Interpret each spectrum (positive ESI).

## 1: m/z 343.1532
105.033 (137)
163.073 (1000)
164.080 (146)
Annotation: Composition C20H23O5+; not identified further. This scan alone may not settle the call. Some main peaks are unassigned, so the spectrum may be mixed. Eluted at 262 s.

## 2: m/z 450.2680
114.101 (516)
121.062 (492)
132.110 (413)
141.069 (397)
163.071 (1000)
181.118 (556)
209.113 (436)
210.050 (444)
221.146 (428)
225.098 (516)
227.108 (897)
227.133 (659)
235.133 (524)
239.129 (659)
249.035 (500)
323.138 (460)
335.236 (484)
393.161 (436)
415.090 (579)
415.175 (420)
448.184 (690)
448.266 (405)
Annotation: Composition C21H40NO9+; not identified further. This scan alone may not settle the call. Some main peaks are unassigned, so the spectrum may be mixed. Eluted at 262 s.

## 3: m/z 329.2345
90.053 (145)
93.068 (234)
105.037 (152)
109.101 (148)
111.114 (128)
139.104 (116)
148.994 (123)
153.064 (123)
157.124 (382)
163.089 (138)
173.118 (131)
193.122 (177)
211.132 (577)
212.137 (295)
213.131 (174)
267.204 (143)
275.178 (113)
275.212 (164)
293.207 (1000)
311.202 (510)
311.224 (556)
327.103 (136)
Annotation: Tentative composition C18H33O5+. This scan alone may not settle the call. Some main peaks are unassigned, so the spectrum may be mixed. Eluted at 263 s.

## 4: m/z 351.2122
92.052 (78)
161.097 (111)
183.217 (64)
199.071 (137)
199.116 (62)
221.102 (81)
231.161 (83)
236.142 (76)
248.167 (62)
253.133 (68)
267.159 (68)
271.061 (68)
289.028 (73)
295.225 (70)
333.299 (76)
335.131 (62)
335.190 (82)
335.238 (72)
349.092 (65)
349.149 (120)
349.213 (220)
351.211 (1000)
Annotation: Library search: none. Formula: undetermined. Eluted at 264 s.

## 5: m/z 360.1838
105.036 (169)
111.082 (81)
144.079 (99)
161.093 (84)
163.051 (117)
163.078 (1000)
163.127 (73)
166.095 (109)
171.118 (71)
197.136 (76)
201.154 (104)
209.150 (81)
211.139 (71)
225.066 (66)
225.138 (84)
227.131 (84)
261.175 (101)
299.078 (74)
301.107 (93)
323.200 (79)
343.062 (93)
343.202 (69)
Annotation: Tentative composition C20H26NO5+. This scan alone may not settle the call. Some main peaks are unassigned, so the spectrum may be mixed. Eluted at 265 s.

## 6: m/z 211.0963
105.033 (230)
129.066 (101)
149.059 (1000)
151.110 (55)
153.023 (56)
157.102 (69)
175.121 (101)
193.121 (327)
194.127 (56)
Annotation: Tentatively 2-(2-Hydroxyethoxy)ethyl benzoate, O=C(OCCOCCO)c1ccccc1 (C11H14O4, [M+H]+). Likely class: Benzene and substituted derivatives. This scan alone may not settle the call. Estimated probability 0.51. Eluted at 266 s.
Structure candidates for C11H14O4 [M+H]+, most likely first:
  0.51 2-(2-Hydroxyethoxy)ethyl benzoate, O=C(OCCOCCO)c1ccccc1
  0.49 something else
Annotated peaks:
  105.033: C7H5O+ (loss of C4H10O3)
  149.059: C9H9O2+ (loss of C2H6O2)

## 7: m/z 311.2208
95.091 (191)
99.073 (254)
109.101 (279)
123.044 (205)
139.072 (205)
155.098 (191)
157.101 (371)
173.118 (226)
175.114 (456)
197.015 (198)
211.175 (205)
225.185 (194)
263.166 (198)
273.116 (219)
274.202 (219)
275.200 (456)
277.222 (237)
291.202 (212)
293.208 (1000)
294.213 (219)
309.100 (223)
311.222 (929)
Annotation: Composition C18H31O4+; not identified further. This scan alone may not settle the call. Some main peaks are unassigned, so the spectrum may be mixed. Eluted at 267 s.

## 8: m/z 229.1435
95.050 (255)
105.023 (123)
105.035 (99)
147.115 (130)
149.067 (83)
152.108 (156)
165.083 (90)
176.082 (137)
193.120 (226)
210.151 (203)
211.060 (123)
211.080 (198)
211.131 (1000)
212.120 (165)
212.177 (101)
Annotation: Ion C12H21O4+, likely [M+H]+ of C12H20O4; structure open. Eluted at 267 s.

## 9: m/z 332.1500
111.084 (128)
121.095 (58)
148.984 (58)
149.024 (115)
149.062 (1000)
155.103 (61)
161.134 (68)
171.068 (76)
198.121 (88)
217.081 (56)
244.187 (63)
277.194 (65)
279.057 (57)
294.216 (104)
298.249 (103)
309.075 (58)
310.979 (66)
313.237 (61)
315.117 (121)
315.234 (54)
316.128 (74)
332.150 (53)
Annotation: Composition C18H22NO5+; not identified further. This scan alone may not settle the call. Some main peaks are unassigned, so the spectrum may be mixed. Eluted at 270 s.

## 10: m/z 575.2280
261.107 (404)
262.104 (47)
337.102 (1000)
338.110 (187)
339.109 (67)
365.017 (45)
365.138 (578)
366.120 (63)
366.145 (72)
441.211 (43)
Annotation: Ion C31H36NaO9+, likely [M+Na]+ of C31H36O9; structure open. This scan alone may not settle the call. Estimated probability 0.72. Eluted at 273 s.
Annotated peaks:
  337.102: C18H18NaO5+
  339.109: C16H19O8+

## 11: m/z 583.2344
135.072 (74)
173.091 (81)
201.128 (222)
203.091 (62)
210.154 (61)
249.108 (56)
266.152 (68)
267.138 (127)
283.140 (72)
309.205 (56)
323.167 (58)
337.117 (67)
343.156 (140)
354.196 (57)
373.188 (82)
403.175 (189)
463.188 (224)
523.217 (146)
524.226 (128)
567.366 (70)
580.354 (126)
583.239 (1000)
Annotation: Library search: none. Formula: undetermined. Neutral losses: C2H4O2 to 523.217, C6H12O6 to 403.175. Eluted at 273 s.

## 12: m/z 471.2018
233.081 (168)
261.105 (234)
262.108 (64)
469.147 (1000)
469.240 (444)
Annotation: Tentative composition C24H32NaO8+. This scan alone may not settle the call. Some main peaks are unassigned, so the spectrum may be mixed. Eluted at 274 s.

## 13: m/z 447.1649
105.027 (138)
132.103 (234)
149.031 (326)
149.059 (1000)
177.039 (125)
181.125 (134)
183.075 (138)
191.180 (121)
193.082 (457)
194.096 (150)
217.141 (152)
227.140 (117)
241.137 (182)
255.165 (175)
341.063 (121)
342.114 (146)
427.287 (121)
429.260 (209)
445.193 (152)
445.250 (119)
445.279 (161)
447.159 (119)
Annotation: Composition C23H27O9+; not identified further. This scan alone may not settle the call. Some main peaks are unassigned, so the spectrum may be mixed. Eluted at 276 s.

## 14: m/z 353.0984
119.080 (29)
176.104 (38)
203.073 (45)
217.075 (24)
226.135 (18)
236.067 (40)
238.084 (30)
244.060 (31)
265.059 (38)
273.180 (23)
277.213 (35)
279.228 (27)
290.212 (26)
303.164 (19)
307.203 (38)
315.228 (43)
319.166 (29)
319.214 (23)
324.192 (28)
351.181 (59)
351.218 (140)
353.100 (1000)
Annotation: Tentative composition C18H18NaO6+. This ion alone may not settle the call. Eluted at 277 s.

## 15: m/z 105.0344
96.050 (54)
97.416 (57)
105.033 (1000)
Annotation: Composition C7H5O+; not identified further. May be an in-source fragment. Eluted at 280 s.

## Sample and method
Source: Homo sapiens
Mass spectrometer: maXis
Sample metadata: method: reverse phase C18, positive ESI, maXis II; clinical group: deceased; extract: 80% methanol; treatment: decomposition of donor body outdoors; material: skin swab
Study: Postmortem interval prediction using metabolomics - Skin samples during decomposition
